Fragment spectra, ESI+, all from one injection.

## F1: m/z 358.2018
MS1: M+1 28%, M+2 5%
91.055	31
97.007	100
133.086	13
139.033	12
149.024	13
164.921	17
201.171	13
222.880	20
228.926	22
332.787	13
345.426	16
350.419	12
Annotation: Tentative composition C21H28NO4+. This scan alone may not settle the call. Some main peaks are unassigned, so the spectrum may be mixed. RT = 1975 s Collision energy 27.5.

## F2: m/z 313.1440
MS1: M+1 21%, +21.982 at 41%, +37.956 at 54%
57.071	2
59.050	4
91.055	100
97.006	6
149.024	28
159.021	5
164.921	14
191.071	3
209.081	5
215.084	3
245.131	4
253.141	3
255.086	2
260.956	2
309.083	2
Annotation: Likely Benzyl butyl phthalate, CCCCOC(=O)c1ccccc1C(=O)OCc1ccccc1 or a close isomer (C19H20O4, [M+H]+). Class: Benzene and substituted derivatives. RT = 1975 s Collision energy 27.5.
Candidates for C19H20O4 [M+H]+, with the chance of each: 81% Benzyl butyl phthalate, CCCCOC(=O)c1ccccc1C(=O)OCc1ccccc1 | 19% not listed
Peaks: 209.081 C11H13O4+ | 149.024 C8H5O3+ | 91.055 C7H7+

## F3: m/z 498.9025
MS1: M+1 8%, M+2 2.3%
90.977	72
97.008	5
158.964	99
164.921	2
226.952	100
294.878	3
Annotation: Likely salt cluster ion: C7H3O10F6Na6+. RT = 1976 s Collision energy 27.5.

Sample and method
Source: Homo sapiens
Instrument: Thermo Q Exactive Orbitrap
Preparation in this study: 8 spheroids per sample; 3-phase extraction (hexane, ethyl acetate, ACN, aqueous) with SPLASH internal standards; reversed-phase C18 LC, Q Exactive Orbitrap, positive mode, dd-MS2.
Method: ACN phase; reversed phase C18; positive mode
Strain: TERT-hWA
Time: day 0
Extract: ACN phase
Material: Adipocyte spheroids
Treatment: adipogenic differentiation cocktail
Dataset: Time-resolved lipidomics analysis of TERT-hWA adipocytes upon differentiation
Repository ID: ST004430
